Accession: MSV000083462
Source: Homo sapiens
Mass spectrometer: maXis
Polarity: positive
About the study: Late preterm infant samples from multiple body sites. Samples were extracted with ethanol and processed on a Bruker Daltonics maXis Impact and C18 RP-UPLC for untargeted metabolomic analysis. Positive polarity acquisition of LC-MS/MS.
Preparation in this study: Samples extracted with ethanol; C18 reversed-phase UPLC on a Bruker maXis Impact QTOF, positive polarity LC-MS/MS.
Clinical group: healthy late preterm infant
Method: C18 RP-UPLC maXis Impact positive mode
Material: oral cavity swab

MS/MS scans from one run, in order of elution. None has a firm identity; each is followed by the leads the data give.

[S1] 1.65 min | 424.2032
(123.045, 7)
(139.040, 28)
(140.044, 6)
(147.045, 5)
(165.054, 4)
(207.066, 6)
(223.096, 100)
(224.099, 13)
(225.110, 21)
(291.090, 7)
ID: C20H32NaO8+; most likely C20H32O8 as [M+Na]+. No structure assigned. The selected precursor is its M+1 isotope peak.

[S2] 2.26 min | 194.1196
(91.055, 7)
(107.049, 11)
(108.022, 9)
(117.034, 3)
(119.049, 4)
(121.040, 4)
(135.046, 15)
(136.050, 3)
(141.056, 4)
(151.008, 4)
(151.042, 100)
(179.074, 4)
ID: Composition C11H16NO2+; not identified further. Much of the strong signal is not assigned to this ion.

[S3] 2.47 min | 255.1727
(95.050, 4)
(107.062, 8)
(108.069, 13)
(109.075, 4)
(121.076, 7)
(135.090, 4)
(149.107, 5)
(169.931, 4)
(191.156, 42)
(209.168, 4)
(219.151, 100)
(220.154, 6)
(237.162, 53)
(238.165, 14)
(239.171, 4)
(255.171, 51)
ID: C13H23N2O3+; most likely C13H22N2O3 as [M+H]+. No structure assigned.
Possible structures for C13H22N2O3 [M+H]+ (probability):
O=C(O)CCCCCCCCC(O)c1cnc[nH]1 (in silico) 0.11
other 0.89
Annotated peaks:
255.171 C13H23N2O3+ (precursor)
237.162 C13H21N2O2+ loss of H2O
219.151 C13H19N2O+ loss of 2 H2O
191.156 C12H19N2+ loss of CH2O2 + H2O
149.107 C9H13N2+
121.076 C7H9N2+
107.062 C6H7N2+

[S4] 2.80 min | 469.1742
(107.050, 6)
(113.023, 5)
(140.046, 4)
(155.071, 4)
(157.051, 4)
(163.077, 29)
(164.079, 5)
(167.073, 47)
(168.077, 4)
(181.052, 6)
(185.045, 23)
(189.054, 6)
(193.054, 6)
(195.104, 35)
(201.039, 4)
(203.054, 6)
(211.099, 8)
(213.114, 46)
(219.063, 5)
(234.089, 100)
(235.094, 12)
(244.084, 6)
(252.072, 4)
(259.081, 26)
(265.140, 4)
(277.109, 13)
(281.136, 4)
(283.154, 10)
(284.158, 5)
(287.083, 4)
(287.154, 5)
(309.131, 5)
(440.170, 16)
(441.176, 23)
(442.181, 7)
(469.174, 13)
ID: C20H30NaO11+; most likely C20H30O11 as [M+Na]+. No structure assigned. This scan alone may not settle the call.
Possible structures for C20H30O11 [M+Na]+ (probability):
COc1cc(C=CCO)cc(OC)c1OC(CO)COC1OC(CO)C(O)C(O)C1O 0.29
other 0.71
Annotated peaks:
469.174 C20H30NaO11+ (precursor)
441.176 C19H30NaO10+ loss of CO
277.109 C15H17O5+
265.140 C13H22NaO4+
219.063 C10H12NaO4+
213.114 C11H17O4+
211.099 C11H15O4+
195.104 C11H15O3+
185.045 C8H9O5+
181.052 C9H9O4+
167.073 C9H11O3+
163.077 C10H11O2+
107.050 C7H7O+

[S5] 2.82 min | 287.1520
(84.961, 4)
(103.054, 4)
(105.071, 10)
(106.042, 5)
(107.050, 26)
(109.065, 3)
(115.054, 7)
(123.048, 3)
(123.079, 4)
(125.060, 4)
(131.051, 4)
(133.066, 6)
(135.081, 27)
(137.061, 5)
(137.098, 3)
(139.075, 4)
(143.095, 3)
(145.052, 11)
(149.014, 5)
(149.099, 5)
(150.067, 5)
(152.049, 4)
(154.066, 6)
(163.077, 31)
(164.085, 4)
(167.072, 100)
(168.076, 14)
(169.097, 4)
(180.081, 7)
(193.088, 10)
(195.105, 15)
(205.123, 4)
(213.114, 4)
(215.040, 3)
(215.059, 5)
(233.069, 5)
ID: [M+H]+ of C14H22O6; best candidate, uncertain: COc1cc(CCCO)cc(OC)c1OC(CO)CO.
Possible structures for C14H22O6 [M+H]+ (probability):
COc1cc(CCCO)cc(OC)c1OC(CO)CO 0.63
other 0.37
Annotated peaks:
205.123 C13H17O2+ loss of CH6O4
193.088 C11H13O3+ loss of C3H10O3
167.072 C9H11O3+
137.061 C8H9O2+
135.081 C9H11O+
133.066 C9H9O+
115.054 C9H7+
107.050 C7H7O+
105.071 C8H9+

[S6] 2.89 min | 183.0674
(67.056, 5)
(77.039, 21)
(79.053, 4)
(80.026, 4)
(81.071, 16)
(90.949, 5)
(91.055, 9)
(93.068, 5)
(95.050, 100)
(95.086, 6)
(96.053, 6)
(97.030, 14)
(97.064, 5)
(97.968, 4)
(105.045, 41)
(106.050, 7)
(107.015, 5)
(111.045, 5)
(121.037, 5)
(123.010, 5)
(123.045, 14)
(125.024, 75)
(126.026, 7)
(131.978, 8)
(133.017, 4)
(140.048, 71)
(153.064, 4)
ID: Tentatively Syringaldehyde, COc1cc(C=O)cc(OC)c1O or a related isomer (C9H10O4, [M+H]+). Class: Phenols.
Possible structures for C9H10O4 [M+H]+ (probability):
Syringaldehyde, COc1cc(C=O)cc(OC)c1O 0.37
other 0.63
Annotated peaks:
125.024 C6H5O3+ loss of C3H6O
123.045 C7H7O2+ loss of C2H4O2
111.045 C6H7O2+ loss of C3H4O2
97.064 C6H9O+ loss of C3H2O3
97.030 C5H5O2+ loss of C4H6O2
95.086 C7H11+ loss of C2O4
95.050 C6H7O+ loss of C3H4O3
91.055 C7H7+ loss of C2H4O4
81.071 C6H9+
79.053 C6H7+
77.039 C6H5+
67.056 C5H7+

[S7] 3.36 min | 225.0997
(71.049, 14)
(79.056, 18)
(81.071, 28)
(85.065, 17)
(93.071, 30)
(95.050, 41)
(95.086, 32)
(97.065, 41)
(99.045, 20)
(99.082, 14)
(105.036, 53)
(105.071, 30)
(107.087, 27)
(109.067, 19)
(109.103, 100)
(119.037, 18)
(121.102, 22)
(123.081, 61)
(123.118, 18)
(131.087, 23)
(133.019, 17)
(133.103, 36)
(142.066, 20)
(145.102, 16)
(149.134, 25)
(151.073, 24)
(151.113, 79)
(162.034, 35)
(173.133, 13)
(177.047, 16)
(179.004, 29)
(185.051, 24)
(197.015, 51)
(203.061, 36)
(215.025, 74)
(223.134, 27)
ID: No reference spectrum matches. No formula scored well. Fragments with one fitting formula: 121.102 C9H13+, 109.103 C8H13+, 109.067 C7H9O+, 107.087 C8H11+, 95.086 C7H11+, 93.071 C7H9+, 81.071 C6H9+, 79.056 C6H7+.

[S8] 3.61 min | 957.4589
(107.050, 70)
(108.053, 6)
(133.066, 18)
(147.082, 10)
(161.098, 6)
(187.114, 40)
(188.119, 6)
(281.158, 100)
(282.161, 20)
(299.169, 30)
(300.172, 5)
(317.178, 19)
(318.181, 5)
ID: Tentative composition C50H69O18+. This ion alone may not settle the call.
Annotated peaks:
317.178 C19H25O4+
299.169 C12H27O8+
281.158 C12H25O7+
187.114 C13H15O+
161.098 C11H13O+
147.082 C10H11O+
133.066 C9H9O+
107.050 C7H7O+

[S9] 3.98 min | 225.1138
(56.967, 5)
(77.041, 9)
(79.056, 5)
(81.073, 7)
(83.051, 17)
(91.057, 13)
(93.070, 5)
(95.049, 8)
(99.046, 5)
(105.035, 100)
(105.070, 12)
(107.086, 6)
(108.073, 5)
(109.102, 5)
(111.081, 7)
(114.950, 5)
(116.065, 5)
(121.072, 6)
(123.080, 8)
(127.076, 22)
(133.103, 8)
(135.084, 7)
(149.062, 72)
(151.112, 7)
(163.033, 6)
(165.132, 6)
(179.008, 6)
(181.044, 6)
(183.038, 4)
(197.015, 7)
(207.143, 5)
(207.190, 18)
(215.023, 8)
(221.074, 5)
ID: C12H17O4+; most likely C12H16O4 as [M+H]+. No structure assigned.
Possible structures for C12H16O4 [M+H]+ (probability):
2-(2-methoxyethoxy)ethyl benzoate, COCCOCCOC(=O)c1ccccc1 0.38
2-(ethoxymethoxy)ethyl benzoate, CCOCOCCOC(=O)c1ccccc1 0.11
other 0.51
Annotated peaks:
151.112 C10H15O+ loss of C2H2O3
149.062 C9H9O2+ loss of C3H8O2
133.103 C10H13+ loss of C2H4O4
127.076 C7H11O2+ loss of C5H6O2
123.080 C8H11O+
111.081 C7H11O+
109.102 C8H13+
107.086 C8H11+
105.070 C8H9+
105.035 C7H5O+
95.049 C6H7O+
93.070 C7H9+
79.056 C6H7+
77.041 C6H5+

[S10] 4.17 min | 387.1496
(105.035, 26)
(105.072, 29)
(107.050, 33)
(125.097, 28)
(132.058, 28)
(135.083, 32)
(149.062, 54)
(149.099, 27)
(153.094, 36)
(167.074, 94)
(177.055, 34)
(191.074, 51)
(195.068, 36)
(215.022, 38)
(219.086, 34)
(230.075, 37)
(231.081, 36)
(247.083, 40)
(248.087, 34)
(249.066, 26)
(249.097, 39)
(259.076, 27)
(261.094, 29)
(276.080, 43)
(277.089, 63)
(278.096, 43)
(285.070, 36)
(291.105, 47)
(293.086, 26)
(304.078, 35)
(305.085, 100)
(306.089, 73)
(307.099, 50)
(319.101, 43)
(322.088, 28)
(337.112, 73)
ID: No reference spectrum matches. Tentative formulas, best first: C19H23N4O3S+ (96% of fragment height).

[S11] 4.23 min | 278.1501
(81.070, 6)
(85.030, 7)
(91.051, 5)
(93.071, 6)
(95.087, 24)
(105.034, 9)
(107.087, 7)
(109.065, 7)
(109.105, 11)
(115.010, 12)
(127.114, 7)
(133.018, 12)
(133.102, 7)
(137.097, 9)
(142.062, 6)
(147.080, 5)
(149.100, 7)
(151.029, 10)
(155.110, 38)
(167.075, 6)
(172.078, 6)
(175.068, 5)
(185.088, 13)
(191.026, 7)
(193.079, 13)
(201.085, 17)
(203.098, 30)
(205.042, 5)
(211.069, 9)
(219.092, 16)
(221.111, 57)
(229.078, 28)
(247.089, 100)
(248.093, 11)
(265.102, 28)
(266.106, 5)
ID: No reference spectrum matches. No formula scored well. Fragments with one fitting formula: 107.087 C8H11+, 95.087 C7H11+, 93.071 C7H9+, 85.030 C4H5O2+.

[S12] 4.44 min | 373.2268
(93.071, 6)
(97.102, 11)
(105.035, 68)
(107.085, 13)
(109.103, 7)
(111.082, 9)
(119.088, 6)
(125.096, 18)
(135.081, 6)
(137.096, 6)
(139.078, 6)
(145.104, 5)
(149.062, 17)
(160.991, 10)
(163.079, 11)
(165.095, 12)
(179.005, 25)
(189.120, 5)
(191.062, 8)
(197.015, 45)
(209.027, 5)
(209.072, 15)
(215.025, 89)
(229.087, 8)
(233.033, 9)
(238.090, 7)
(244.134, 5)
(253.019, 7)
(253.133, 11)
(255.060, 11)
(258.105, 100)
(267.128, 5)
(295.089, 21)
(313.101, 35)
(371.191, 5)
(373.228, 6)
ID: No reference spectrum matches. No formula scored well. Fragments with one fitting formula: 109.103 C8H13+, 97.102 C7H13+, 93.071 C7H9+.

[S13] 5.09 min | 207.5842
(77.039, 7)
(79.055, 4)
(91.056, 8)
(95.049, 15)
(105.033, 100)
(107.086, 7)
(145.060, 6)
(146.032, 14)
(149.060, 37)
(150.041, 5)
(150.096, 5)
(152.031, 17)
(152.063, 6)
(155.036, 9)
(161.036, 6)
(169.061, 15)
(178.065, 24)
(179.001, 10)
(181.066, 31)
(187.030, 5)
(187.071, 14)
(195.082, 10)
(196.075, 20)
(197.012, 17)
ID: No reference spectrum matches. No formula scored well.

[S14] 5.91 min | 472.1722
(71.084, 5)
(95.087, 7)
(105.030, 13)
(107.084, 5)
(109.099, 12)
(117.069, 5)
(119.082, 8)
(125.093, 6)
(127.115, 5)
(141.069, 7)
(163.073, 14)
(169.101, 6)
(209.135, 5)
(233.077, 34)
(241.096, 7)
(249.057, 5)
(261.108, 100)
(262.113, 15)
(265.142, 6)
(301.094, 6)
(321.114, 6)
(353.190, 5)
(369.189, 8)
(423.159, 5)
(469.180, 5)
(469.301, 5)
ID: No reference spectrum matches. No formula scored well. Fragments with one fitting formula: 95.087 C7H11+, 71.084 C5H11+.

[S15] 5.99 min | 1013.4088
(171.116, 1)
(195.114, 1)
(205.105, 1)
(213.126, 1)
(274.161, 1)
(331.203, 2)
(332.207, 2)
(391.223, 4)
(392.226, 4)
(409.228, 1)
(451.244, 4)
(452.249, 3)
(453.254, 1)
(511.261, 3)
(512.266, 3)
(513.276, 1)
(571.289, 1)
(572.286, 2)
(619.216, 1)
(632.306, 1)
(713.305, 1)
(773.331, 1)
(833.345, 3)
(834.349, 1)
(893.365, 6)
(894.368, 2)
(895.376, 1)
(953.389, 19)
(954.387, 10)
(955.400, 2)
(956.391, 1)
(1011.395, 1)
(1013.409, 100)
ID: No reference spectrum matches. No formula scored well. Precursor loses C2H4O2 to 953.389, C6H12O6 to 833.345.

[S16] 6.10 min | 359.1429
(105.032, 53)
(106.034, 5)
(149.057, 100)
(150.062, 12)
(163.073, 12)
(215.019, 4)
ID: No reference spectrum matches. Tentative formulas, best first: C13H24N2NaO8+ (91% of fragment height).
